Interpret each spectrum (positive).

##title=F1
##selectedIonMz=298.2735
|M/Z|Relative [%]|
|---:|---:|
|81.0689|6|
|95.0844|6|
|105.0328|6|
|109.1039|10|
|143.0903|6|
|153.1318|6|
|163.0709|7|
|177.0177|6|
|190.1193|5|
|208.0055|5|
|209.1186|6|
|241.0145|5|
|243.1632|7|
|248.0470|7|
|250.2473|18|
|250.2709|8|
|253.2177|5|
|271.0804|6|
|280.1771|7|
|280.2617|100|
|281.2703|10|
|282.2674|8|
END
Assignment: Ion C18H36NO2+, likely [M+H]+ of C18H35NO2; structure open. (p = 0.76). Elutes at 6.3 min.
Fragment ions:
  m/z 280.2617 C18H34NO+ (H2O lost)
  m/z 95.0844 C7H11+
  m/z 81.0689 C6H9+

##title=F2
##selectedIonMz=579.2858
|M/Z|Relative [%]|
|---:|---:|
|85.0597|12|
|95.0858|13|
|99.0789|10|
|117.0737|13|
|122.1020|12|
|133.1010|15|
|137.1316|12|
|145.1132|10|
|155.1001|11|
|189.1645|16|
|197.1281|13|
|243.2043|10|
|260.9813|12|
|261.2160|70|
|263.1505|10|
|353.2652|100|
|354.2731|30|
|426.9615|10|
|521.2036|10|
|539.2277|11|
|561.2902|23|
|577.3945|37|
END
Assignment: Best ion formula, uncertain: C27H47O11S+. A better scan would help confirm this. Elutes at 6.4 min.

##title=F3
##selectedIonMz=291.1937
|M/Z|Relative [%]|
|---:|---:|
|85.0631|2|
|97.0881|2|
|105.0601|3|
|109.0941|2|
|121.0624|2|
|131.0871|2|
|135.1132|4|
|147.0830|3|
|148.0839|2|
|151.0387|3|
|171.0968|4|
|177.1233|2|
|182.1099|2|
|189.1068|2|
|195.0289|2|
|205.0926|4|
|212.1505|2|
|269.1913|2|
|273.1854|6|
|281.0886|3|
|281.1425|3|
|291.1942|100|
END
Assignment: Best ion formula, uncertain: C18H27O3+. A better scan would help confirm this. Elutes at 6.5 min.

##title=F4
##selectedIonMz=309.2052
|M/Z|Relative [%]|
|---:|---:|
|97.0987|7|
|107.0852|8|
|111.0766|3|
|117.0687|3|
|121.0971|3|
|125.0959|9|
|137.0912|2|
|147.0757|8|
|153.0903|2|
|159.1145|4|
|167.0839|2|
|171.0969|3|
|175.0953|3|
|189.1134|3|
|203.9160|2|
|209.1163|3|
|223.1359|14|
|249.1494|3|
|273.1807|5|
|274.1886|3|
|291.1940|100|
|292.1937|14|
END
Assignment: Best ion formula, uncertain: C18H29O4+. (p = 0.55). Elutes at 6.5 min.
Fragment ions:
  m/z 291.1940 C18H27O3+ (H2O lost)
  m/z 125.0959 C8H13O+
  m/z 107.0852 C8H11+

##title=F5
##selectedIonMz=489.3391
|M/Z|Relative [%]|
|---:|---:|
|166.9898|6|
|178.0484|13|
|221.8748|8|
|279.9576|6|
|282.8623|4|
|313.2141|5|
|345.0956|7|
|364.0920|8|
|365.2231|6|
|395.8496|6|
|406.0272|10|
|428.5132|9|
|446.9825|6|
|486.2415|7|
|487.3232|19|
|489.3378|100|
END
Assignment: Best ion formula, uncertain: C24H50NaO8+. Another ion of the same compound would help confirm this. Elutes at 6.5 min.

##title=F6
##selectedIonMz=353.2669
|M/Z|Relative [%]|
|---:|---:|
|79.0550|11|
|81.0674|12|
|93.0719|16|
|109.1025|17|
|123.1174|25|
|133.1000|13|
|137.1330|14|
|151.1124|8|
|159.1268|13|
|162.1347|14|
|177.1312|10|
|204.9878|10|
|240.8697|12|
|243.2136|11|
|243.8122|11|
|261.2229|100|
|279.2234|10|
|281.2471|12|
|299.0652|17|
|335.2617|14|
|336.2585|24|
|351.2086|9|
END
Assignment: Best ion formula, uncertain: C21H37O4+. Elutes at 6.6 min.

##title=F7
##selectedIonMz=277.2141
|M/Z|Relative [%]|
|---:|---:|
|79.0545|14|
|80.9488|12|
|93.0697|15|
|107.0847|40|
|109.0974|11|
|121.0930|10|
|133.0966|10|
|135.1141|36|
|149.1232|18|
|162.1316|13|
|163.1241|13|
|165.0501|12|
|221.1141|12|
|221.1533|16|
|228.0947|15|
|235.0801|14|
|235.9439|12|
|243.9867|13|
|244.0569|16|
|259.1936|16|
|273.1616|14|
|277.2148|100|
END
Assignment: Composition C18H29O2+; not identified further. A better scan would help confirm this. Much of the strong signal is not assigned to this ion. Elutes at 6.8 min.

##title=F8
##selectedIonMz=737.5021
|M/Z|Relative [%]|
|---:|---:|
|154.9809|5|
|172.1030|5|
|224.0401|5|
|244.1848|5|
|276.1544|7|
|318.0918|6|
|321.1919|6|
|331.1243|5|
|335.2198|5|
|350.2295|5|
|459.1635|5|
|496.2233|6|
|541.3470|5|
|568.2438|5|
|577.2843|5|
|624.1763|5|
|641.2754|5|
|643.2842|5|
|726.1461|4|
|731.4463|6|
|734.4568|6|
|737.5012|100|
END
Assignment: Composition C36H74NaO13+; not identified further. Another ion of the same compound would help confirm this. Elutes at 6.8 min.

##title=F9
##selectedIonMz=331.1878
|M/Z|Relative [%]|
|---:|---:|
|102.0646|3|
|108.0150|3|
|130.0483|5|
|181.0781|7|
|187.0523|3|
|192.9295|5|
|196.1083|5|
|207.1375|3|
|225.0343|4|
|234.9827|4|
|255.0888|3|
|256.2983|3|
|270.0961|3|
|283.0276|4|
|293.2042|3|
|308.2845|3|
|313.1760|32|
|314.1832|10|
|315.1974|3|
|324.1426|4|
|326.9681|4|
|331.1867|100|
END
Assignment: Best ion formula, uncertain: C18H28NaO4+. (p = 0.55). Elutes at 6.9 min.
Fragment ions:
  m/z 331.1867 precursor
  m/z 313.1760 C18H26NaO3+ (H2O lost)
  m/z 207.1375 C13H19O2+

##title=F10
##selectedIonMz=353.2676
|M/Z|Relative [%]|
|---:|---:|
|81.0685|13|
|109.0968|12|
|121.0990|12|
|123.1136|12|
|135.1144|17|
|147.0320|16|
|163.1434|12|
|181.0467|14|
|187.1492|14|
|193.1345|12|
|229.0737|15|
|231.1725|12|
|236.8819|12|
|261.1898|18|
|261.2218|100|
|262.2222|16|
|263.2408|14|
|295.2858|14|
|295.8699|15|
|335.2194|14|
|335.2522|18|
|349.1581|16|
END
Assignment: Composition C21H37O4+; not identified further. Much of the strong signal is not assigned to this ion. Elutes at 7.0 min.

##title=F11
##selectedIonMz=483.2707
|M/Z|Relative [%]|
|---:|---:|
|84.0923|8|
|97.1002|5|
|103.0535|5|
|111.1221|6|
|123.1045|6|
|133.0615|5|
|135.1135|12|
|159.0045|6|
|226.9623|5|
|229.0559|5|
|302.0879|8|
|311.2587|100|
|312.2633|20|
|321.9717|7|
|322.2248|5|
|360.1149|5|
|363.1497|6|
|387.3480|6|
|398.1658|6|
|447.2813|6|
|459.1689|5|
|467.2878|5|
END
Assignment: Ion C22H44O9P+, likely [M+H]+ of C22H43O9P; structure open. Class: Glycerophospholipids. A better scan would help confirm this. (p = 0.91). Elutes at 7.1 min.
Fragment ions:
  m/z 311.2587 C19H35O3+
  m/z 159.0045 C2H8O6P+
  m/z 103.0535 C8H7+
  m/z 97.1002 C7H13+

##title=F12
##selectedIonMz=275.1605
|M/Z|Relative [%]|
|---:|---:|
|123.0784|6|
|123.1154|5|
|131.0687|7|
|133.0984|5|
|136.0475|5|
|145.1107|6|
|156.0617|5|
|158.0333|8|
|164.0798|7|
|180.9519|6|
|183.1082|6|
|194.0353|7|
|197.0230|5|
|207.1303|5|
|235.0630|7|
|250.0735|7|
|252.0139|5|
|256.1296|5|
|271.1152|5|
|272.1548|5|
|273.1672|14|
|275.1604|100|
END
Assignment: Best ion formula, uncertain: C15H24NaO3+. Another ion of the same compound would help confirm this. Elutes at 7.1 min.

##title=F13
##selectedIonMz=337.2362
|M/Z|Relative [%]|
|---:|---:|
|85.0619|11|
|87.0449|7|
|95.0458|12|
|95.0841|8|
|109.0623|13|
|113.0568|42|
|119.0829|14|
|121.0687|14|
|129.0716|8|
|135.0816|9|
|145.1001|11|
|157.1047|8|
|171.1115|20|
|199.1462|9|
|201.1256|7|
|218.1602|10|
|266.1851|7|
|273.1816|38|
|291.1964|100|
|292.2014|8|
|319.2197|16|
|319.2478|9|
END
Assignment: Ion C20H33O4+, likely [M+H]+ of C20H32O4; structure open. Much of the strong signal is not assigned to this ion. Elutes at 7.2 min.

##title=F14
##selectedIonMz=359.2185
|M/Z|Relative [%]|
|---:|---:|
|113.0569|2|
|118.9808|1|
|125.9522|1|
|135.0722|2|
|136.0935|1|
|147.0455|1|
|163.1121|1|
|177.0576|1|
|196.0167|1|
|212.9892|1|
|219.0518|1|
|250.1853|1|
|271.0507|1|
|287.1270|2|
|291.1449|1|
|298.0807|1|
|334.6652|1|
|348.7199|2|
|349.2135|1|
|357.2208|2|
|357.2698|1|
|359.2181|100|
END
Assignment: Best ion formula, uncertain: C20H32NaO4+. A better scan would help confirm this. Elutes at 7.2 min.

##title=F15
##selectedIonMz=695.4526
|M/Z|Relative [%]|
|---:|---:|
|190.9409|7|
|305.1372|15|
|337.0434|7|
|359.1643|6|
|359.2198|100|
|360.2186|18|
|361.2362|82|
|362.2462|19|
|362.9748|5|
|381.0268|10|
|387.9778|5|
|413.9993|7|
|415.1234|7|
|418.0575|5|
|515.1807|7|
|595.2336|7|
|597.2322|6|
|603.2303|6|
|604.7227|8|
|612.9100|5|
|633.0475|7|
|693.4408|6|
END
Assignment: Best ion formula, uncertain: C40H64NaO8+. A better scan would help confirm this. (p = 0.76). Elutes at 7.2 min.

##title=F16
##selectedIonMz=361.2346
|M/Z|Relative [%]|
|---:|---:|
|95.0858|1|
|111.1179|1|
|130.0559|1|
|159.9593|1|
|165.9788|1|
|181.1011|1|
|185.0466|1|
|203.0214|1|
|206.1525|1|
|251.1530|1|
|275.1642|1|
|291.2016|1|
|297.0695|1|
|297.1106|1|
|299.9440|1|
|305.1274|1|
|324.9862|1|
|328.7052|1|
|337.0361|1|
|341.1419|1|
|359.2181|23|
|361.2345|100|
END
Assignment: Best ion formula, uncertain: C20H34NaO4+. Elutes at 7.2 min.

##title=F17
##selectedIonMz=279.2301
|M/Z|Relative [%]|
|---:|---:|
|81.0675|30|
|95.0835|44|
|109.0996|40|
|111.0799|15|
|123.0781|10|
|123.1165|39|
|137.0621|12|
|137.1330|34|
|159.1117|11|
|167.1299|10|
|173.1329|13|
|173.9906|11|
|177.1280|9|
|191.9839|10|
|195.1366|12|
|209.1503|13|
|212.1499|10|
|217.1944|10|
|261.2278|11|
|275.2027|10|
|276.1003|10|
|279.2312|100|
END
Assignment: Best ion formula, uncertain: C18H31O2+. Elutes at 7.3 min.

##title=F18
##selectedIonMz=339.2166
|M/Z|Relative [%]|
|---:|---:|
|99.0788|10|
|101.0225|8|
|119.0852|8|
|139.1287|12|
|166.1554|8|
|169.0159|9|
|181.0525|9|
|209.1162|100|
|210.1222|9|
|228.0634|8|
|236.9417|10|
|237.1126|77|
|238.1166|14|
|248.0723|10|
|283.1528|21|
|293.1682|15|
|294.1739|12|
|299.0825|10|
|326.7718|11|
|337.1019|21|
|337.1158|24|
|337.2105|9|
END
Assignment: Best ion formula, uncertain: C19H31O5+. (p = 0.66). Elutes at 7.3 min.
Fragment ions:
  m/z 283.1528 C15H23O5+ (C4H8 lost)
  m/z 237.1126 C13H17O4+
  m/z 209.1162 C12H17O3+
  m/z 119.0852 C9H11+
  m/z 101.0225 C4H5O3+
  m/z 99.0788 C6H11O+

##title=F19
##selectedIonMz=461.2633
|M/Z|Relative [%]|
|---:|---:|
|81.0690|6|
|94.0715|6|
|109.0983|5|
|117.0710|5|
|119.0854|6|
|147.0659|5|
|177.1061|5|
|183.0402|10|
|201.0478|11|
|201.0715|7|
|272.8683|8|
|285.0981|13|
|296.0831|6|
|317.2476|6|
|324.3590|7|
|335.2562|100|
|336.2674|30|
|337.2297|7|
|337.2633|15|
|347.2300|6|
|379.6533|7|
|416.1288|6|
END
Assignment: Best ion formula, uncertain: C23H42O7P+. A better scan would help confirm this. (p = 0.73). Elutes at 7.3 min.
Possible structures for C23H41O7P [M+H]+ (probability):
  24% CCC=CCC=CCC=CCCCCCCCC(=O)OCC(O)COP(=O)(O)OCC
  11% CCCCCC=CCC=CCC=CCCCCC(=O)OCC(O)COP(=O)(O)OCC
  65% none of these
Fragment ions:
  m/z 335.2562 C21H35O3+
  m/z 317.2476 C21H33O2+
  m/z 183.0402 C5H12O5P+
  m/z 147.0659 C6H11O4+
  m/z 119.0854 C9H11+
  m/z 81.0690 C6H9+

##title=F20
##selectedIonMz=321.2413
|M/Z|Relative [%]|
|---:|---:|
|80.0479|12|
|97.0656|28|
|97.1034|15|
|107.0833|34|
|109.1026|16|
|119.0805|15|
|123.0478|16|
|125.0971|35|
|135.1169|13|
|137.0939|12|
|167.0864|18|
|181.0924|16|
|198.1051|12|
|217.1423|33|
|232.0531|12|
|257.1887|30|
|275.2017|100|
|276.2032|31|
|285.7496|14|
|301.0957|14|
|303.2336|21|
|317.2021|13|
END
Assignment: Ion C20H33O3+, likely [M+H]+ of C20H32O3; structure open. Elutes at 7.5 min.

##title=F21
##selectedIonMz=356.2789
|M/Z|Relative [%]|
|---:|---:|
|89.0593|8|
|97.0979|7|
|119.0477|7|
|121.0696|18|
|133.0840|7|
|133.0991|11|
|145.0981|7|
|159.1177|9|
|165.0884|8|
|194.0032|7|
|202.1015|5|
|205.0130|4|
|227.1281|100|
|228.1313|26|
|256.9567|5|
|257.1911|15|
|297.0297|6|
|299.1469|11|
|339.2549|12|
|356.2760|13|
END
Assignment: Best ion formula, uncertain: C20H38NO4+. (p = 0.86). Elutes at 7.5 min.
Fragment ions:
  m/z 356.2760 precursor
  m/z 339.2549 C20H35O4+ (NH3 lost)
  m/z 257.1911 C18H25O+ (C2H13NO3 lost)
  m/z 227.1281 C12H19O4+
  m/z 159.1177 C12H15+
  m/z 119.0477 C8H7O+

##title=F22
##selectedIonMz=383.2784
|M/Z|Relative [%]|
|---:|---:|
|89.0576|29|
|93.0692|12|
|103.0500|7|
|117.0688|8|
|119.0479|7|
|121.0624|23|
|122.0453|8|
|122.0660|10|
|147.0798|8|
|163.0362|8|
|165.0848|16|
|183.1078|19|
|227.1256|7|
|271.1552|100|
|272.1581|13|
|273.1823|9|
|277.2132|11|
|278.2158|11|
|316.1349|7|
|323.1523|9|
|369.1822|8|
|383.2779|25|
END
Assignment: Best ion formula, uncertain: C22H39O5+. (p = 0.84). Elutes at 7.5 min.
Fragment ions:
  m/z 383.2779 precursor
  m/z 277.2132 C18H29O2+
  m/z 271.1552 C14H23O5+
  m/z 227.1256 C12H19O4+
  m/z 147.0798 C10H11O+
  m/z 119.0479 C8H7O+
  m/z 117.0688 C9H9+
  m/z 93.0692 C7H9+

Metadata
Source: Citrus sinensis
Acquired on: maXis 4G
Extract: ethanol
Strain: Valencia orange
Material: leaf
Dataset: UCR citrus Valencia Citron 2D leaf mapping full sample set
